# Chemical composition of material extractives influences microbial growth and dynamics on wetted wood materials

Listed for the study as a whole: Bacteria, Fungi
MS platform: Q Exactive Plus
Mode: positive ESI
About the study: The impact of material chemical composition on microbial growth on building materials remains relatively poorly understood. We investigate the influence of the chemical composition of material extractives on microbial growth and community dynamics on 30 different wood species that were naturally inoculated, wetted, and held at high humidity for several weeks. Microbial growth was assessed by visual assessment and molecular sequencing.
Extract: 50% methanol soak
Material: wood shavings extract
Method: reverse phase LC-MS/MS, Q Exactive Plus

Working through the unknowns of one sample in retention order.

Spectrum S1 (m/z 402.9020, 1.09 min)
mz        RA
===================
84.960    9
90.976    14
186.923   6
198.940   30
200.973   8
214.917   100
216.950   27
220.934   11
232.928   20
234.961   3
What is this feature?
Reads as inorganic or metal-containing ion.

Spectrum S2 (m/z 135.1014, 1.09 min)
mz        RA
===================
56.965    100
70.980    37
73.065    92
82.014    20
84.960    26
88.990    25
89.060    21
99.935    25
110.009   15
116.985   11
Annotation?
The ion is C6H15O3+. Much of the strong signal is not assigned to this ion.

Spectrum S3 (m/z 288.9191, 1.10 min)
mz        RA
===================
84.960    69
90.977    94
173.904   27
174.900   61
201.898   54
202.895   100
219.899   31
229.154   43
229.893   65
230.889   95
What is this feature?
Reads as inorganic or metal-containing ion.

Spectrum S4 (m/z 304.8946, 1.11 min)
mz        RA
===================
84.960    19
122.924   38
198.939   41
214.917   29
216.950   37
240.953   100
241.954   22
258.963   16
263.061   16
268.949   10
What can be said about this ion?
Reads as inorganic or metal-containing ion.

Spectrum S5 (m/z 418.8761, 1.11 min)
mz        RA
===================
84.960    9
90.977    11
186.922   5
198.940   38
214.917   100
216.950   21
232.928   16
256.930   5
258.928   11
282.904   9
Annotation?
Reads as inorganic or metal-containing ion.

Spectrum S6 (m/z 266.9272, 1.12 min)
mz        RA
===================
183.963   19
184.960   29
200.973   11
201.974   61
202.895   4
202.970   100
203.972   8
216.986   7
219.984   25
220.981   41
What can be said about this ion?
Reads as inorganic or metal-containing ion.

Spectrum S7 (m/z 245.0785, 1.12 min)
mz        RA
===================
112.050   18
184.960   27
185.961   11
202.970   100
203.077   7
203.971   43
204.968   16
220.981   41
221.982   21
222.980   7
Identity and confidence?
The ion is C12H14NaO4+. Another ion of the same compound would help confirm this. Much of the strong signal is not assigned to this ion.

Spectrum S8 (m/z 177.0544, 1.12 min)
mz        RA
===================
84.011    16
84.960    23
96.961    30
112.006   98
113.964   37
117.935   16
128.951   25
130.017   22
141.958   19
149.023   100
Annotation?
Tentative composition C10H9O3+. A better scan would help confirm this. Much of the strong signal is not assigned to this ion.

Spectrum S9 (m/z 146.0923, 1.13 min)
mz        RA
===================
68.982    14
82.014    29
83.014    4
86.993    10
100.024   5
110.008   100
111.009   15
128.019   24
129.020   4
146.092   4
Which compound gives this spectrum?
Tentative composition C5H12N3O2+. A better scan would help confirm this. Much of the strong signal is not assigned to this ion.

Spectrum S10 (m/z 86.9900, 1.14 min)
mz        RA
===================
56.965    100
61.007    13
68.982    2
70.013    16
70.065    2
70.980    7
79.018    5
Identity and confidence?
Reads as inorganic or metal-containing ion.

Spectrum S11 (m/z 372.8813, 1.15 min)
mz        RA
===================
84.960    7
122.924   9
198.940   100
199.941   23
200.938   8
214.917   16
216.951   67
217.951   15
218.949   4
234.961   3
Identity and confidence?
Reads as inorganic or metal-containing ion.

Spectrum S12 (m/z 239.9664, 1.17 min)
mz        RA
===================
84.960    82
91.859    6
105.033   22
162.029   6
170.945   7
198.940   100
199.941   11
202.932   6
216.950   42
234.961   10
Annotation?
Reads as inorganic or metal-containing ion.

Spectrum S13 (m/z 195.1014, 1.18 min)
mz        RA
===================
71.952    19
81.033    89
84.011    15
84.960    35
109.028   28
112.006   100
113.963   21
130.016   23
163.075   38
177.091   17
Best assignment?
C11H15O3+; most likely C11H14O3 as [M+H]+. No structure assigned. Much of the strong signal is not assigned to this ion.

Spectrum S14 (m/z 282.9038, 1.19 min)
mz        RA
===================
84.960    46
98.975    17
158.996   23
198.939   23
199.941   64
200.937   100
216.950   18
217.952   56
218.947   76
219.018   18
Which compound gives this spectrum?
Reads as inorganic or metal-containing ion.

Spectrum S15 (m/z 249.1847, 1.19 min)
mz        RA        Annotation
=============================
84.960    6
118.078   29
129.003   33
143.019   23
160.125   8
161.096   100       C11H13O+ loss of C5H12O
162.100   7
174.900   7
176.120   6
189.024   14
What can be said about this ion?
C16H25O2+; most likely C16H24O2 as [M+H]+. No structure assigned.

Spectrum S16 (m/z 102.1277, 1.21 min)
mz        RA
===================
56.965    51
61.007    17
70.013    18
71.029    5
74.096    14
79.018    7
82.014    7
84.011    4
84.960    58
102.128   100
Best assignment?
The ion is C6H16N+. Much of the strong signal is not assigned to this ion.

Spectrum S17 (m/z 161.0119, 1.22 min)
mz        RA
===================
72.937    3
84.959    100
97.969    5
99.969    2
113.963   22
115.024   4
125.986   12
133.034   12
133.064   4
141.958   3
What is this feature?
Reads as inorganic or metal-containing ion.

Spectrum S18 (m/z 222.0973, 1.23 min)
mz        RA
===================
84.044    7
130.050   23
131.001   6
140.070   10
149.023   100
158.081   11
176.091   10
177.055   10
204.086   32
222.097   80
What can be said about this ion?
C8H16NO6+; most likely C8H15NO6 as [M+H]+. No structure assigned.

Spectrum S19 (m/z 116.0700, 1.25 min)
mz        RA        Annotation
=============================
56.965    6
68.937    4
68.941    18
70.065    100       C4H8N+ loss of CH2O2
71.068    4
73.000    5
73.004    2
75.026    3
116.070   26        C5H10NO2+ precursor
Best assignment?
Tentatively Proline, O=C(O)C1CCCN1 (C5H9NO2, [M+H]+). A better scan would help confirm this.
Chance of each structure for C5H9NO2 [M+H]+: Proline, O=C(O)C1CCCN1: 0.67; not listed: 0.33

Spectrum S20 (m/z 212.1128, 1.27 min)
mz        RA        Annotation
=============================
69.033    8         C4H5O+
81.033    100       C5H5O+
84.960    16
85.028    9         C4H5O2+
99.044    6         C5H7O2+
109.028   47        C6H5O2+
127.039   8         C6H7O3+ loss of CH11NO3
141.055   5         C7H9O3+ loss of H9NO3
149.059   7
194.081   12
What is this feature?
Tentatively Quebrachitol, COC1C(O)C(O)C(O)C(O)C1O or a related isomer (C7H14O6, [M+NH4]+). Likely class: Organooxygen compounds.
Chance of each structure for C7H14O6 [M+NH4]+: Quebrachitol, COC1C(O)C(O)C(O)C(O)C1O: 0.38; not listed: 0.62

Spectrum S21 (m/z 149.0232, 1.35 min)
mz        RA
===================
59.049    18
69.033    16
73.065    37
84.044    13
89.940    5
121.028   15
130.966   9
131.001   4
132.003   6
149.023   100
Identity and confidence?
Tentative composition C8H5O3+. A better scan would help confirm this.

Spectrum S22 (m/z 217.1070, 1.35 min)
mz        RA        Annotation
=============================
69.070    15        C5H9+
83.049    23        C5H7O+
101.060   12        C5H9O2+
111.044   52        C6H7O2+
111.117   8         C8H15+
131.002   18
155.070   100       C8H11O3+ loss of C2H6O2
173.081   83        C8H13O4+ loss of C2H4O
177.006   9
217.107   63        C10H17O5+ precursor
Best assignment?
Tentatively Lactone G (AA-DEG), O=C1CCCCC(=O)OCCOCCO1 (C10H16O5, [M+H]+).
Chance of each structure: Lactone G (AA-DEG), O=C1CCCCC(=O)OCCOCCO1 as [M+H]+: 0.65; bis(2-hydroxyethyl) hexanedioate, O=C(CCCCC(=O)OCCO)OCCO as [M+H-H2O]+: 0.07; 6-[2-(2-hydroxyethoxy)ethoxy]-6-oxohexanoic acid, O=C(O)CCCCC(=O)OCCOCCO as [M+H-H2O]+: 0.06; not listed: 0.22

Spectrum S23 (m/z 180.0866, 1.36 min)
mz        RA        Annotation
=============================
69.033    84        C4H5O+
73.028    36        C3H5O2+
81.033    47        C5H5O+ loss of CH9NO4
85.028    100       C4H5O2+ loss of C2H9NO3
97.028    31        C5H5O2+ loss of CH9NO3
98.975    35
105.033   44
111.968   61
127.039   40        C6H7O3+ loss of 2 H2O + NH3
147.044   59
What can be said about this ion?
C6H14NO5+; most likely C6H10O5 as [M+NH4]+. No structure assigned.
Chance of each structure: 1,6-anhydro-b-glucose, OC1C2COC(O2)C(O)C1O as [M+NH4]+: 0.47; 3,6-anhydro-galactose, OC1OC2COC(C1O)C2O as [M+NH4]+: 0.11; 2-amino-6-(hydroxymethyl)oxane-3,4,5-triol, NC1OC(CO)C(O)C(O)C1O as [M+H]+: 0.06; not listed: 0.36

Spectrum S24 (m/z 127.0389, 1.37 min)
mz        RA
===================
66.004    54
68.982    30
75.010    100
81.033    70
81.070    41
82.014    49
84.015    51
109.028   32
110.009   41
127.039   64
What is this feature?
The ion is C6H7O3+. Much of the strong signal is not assigned to this ion.

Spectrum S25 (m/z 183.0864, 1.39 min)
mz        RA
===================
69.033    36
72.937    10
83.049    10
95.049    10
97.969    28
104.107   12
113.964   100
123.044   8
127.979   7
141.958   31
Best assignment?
The ion is C6H15O6+. Much of the strong signal is not assigned to this ion.

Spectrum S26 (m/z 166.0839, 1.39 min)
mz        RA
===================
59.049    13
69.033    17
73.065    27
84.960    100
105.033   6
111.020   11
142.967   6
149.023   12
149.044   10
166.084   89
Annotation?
Tentative composition C7H13NNaO2+. Another ion of the same compound would help confirm this.

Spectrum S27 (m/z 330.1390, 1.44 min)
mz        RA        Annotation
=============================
69.033    94        C4H5O+
81.033    21        C5H5O+
85.028    58        C4H5O2+
87.044    50        C4H7O2+
91.054    65        C7H7+
97.028    100       C5H5O2+
98.984    95
115.039   67        C5H7O3+
133.049   21        C5H9O4+
149.023   40        C8H5O3+
Which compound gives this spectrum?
Tentative composition C11H24NO10+.
Chance of each structure for C11H20O10 [M+NH4]+: Vicianose, OC1COC(OCC2OC(O)C(O)C(O)C2O)C(O)C1O: 0.12; beta-Gal-(1->3)-Ara, OCC1OC(OC2C(O)COC(O)C2O)C(O)C(O)C1O: 0.06; 2-O-b-Galactopyranosyl-xylose, OCC1OC(OC2C(O)OCC(O)C2O)C(O)C(O)C1O: 0.05; sambubiose, OCC1OC(O)C(OC2OCC(O)C(O)C2O)C(O)C1O: 0.05; Galactose-beta-1,4-xylose, OCC1OC(OC2COC(O)C(O)C2O)C(O)C(O)C1O: 0.04; not listed: 0.68

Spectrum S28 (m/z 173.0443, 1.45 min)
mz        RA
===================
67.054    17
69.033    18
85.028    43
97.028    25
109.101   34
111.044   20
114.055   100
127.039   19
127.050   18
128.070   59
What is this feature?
Tentative composition C7H9O5+. Much of the strong signal is not assigned to this ion.

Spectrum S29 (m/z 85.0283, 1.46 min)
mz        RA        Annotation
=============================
56.050    4
57.034    5         C3H5O+ loss of CO
67.017    41        C4H3O+ loss of H2O
67.054    18
85.028    100       C4H5O2+ precursor
Which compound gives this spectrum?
C4H5O2+; most likely C4H4O2 as [M+H]+. No structure assigned.

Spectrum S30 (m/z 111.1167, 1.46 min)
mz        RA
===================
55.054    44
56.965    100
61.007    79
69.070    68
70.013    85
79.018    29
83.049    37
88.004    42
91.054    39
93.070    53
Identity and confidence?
Tentative composition C8H15+. The call may need more than this one scan.

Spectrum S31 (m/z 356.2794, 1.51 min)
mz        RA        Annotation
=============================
85.028    15        C4H5O2+
97.028    8         C5H5O2+
118.078   17
131.000   14
139.039   15        C7H7O3+
161.096   100       C11H13O+
175.060   16
176.120   41
177.091   49        C11H13O2+
249.185   89
Best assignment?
Tentatively 1,4-bis(2-tert-butylperoxypropan-2-yl)benzene, CC(C)(C)OOC(C)(C)c1ccc(C(C)(C)OOC(C)(C)C)cc1 (C20H34O4, [M+NH4]+).
Chance of each structure for C20H34O4 [M+NH4]+: 1,4-bis(2-tert-butylperoxypropan-2-yl)benzene, CC(C)(C)OOC(C)(C)c1ccc(C(C)(C)OOC(C)(C)C)cc1: 0.54; not listed: 0.46

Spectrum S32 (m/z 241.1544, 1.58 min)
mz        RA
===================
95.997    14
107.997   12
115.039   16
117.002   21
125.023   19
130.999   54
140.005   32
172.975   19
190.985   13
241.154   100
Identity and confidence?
Tentative composition C12H21N2O3+. A better scan would help confirm this. Much of the strong signal is not assigned to this ion.

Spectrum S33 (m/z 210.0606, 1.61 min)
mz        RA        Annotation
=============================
97.028    11        C5H5O2+
101.023   13        C4H5O3+
111.008   38        C5H3O3+ loss of CH9NO4
129.018   100       C5H5O4+ loss of CH7NO3
136.039   10
139.002   61
147.029   12        C5H7O5+ loss of CH5NO2
149.060   22
157.013   27        C6H5O5+ loss of 2 H2O + NH3
177.055   9
What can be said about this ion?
Likely Citric acid, O=C(O)CC(O)(CC(=O)O)C(=O)O (C6H8O7, [M+NH4]+). Likely class: Carboxylic acids and derivatives.
Chance of each structure for C6H8O7 [M+NH4]+: Citric acid, O=C(O)CC(O)(CC(=O)O)C(=O)O: 0.78; not listed: 0.22

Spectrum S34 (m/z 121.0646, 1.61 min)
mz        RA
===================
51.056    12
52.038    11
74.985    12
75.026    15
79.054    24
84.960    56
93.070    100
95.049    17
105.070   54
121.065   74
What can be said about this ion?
The ion is C8H9O+.
